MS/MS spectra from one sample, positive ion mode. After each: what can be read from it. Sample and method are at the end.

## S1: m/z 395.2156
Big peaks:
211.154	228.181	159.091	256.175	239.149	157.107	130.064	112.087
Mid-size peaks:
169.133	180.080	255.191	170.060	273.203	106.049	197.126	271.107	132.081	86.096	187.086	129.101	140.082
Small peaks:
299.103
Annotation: Low-mass fragments fit 132.081 C9H10N+, 130.064 C9H8N+, 106.049 C3H8NO3+, 86.096 C5H12N+. No confident formula. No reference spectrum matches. It comes off at 3.2 min.

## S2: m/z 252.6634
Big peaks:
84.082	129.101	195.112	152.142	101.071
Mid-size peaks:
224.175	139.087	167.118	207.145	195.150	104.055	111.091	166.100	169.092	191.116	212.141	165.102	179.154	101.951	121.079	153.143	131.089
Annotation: No confident formula. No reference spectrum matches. It comes off at 3.2 min.

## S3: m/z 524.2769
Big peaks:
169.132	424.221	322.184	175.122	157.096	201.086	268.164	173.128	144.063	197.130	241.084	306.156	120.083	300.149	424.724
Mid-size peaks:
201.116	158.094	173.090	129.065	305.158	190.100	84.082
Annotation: Low-mass fragments fit 129.065 C5H9N2O2+. No confident formula. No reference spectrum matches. It comes off at 3.2 min.

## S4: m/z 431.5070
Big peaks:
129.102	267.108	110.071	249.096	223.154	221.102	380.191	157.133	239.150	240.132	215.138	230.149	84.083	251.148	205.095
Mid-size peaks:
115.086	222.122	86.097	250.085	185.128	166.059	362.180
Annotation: Low-mass fragments fit 115.086 C5H11N2O+, 86.097 C5H12N+. No confident formula. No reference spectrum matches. It comes off at 3.2 min.

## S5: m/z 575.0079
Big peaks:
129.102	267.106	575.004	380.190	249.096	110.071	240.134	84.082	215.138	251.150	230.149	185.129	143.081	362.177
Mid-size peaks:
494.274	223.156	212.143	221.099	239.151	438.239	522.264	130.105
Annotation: Low-mass fragments fit 143.081 C6H11N2O2+. No confident formula. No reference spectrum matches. It comes off at 3.2 min.

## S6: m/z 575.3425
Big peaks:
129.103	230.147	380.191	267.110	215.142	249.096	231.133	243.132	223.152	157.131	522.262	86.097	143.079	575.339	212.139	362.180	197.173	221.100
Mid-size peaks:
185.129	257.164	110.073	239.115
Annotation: Low-mass fragments fit 129.103 C6H13N2O+, 86.097 C5H12N+. No confident formula. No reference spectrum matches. It comes off at 3.2 min.

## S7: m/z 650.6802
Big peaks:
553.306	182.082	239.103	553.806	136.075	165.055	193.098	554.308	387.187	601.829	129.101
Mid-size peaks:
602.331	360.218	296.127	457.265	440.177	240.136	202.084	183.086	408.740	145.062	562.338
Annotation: No confident formula. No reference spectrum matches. It comes off at 3.3 min.

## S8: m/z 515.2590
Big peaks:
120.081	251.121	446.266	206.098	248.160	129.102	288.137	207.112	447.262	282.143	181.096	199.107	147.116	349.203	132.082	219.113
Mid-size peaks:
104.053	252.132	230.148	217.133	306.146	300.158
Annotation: Low-mass fragments fit 147.116 C11H15+, 120.081 C8H10N+. No confident formula. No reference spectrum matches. It comes off at 3.3 min.

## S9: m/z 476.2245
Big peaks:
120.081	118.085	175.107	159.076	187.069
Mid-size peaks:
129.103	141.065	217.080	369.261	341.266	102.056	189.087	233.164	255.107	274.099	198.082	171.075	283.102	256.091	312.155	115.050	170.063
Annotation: Low-mass fragments fit 129.103 C6H13N2O+, 120.081 C8H10N+, 102.056 C4H8NO2+. No confident formula. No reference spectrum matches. It comes off at 3.3 min.

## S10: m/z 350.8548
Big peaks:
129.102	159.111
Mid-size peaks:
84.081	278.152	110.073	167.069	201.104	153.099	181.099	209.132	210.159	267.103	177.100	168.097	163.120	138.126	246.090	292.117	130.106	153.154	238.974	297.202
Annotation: Low-mass fragments fit 129.102 C6H13N2O+, 84.081 C5H10N+. No confident formula. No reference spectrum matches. It comes off at 3.3 min.

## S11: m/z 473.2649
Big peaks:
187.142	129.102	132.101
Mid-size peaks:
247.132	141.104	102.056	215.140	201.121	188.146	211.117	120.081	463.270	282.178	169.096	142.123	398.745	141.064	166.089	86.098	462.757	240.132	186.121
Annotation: Low-mass fragments fit 142.123 C8H16NO+, 120.081 C8H10N+, 102.056 C4H8NO2+. No confident formula. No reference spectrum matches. It comes off at 3.3 min.

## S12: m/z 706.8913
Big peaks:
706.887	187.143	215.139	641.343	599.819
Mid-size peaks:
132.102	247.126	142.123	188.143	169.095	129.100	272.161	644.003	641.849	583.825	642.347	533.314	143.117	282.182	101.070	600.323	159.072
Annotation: Low-mass fragments fit 142.123 C8H16NO+, 132.102 C6H14NO2+, 101.070 C4H9N2O+. No confident formula. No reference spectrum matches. It comes off at 3.4 min.

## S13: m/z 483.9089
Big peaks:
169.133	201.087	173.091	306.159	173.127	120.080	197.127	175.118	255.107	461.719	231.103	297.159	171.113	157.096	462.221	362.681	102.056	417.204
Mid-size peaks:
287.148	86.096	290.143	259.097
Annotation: Low-mass fragments fit 120.080 C8H10N+, 86.096 C5H12N+. No confident formula. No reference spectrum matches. It comes off at 3.4 min.

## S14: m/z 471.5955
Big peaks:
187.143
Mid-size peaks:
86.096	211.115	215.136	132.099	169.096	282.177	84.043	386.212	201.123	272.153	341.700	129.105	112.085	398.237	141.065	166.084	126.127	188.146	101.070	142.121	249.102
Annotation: Low-mass fragments fit 126.127 C8H16N+, 101.070 C4H9N2O+, 86.096 C5H12N+. No confident formula. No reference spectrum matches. It comes off at 3.4 min.

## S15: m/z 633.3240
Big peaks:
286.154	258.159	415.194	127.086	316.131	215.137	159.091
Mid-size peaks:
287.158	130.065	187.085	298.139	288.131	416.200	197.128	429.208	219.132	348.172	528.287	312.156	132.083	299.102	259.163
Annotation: Low-mass fragments fit 159.091 C10H11N2+, 130.065 C9H8N+. No confident formula. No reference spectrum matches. It comes off at 3.4 min.

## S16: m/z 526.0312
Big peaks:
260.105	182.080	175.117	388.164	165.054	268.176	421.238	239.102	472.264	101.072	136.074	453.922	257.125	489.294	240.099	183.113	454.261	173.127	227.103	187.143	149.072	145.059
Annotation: Low-mass fragments fit 145.059 C5H9N2O3+. No confident formula. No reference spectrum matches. It comes off at 3.4 min.

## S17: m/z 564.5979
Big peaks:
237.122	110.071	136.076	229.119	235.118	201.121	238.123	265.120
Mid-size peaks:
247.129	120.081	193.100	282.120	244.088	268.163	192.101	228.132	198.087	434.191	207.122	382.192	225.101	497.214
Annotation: Low-mass fragments fit 120.081 C8H10N+. No confident formula. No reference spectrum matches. It comes off at 3.5 min.

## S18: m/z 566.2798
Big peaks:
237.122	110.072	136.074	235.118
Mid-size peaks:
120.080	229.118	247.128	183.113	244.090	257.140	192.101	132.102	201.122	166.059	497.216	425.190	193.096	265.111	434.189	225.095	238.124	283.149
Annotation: Low-mass fragments fit 132.102 C6H14NO2+, 120.080 C8H10N+. No confident formula. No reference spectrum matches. It comes off at 3.5 min.

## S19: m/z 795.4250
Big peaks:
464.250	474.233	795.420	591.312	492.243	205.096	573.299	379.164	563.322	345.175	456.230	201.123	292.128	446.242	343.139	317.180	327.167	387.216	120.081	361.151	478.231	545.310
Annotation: Low-mass fragments fit 120.081 C8H10N+. No confident formula. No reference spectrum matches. It comes off at 3.5 min.

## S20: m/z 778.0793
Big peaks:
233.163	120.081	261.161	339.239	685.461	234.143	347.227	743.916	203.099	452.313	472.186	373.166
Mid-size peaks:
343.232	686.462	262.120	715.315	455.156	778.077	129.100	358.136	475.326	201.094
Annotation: Low-mass fragments fit 120.081 C8H10N+. No confident formula. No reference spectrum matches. It comes off at 3.6 min.

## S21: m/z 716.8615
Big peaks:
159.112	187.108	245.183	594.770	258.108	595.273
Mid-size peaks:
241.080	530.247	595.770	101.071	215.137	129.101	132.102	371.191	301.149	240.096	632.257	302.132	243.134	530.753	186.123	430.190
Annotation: Low-mass fragments fit 132.102 C6H14NO2+, 101.071 C4H9N2O+. No confident formula. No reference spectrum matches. It comes off at 3.6 min.

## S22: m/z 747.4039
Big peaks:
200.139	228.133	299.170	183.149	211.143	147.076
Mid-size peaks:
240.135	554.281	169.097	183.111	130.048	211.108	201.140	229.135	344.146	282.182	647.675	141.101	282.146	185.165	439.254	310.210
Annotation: Low-mass fragments fit 147.076 C5H11N2O3+. No confident formula. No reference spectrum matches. It comes off at 3.6 min.

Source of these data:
Organism or sample type: Mus musculus
Mass spectrometer: impact
Run details: extract: methanol-water (1:1); material: caecum tissue; health: colorectal cancer; method: C18 RP-UHPLC, Bruker Maxis Impact, positive ESI
Dataset: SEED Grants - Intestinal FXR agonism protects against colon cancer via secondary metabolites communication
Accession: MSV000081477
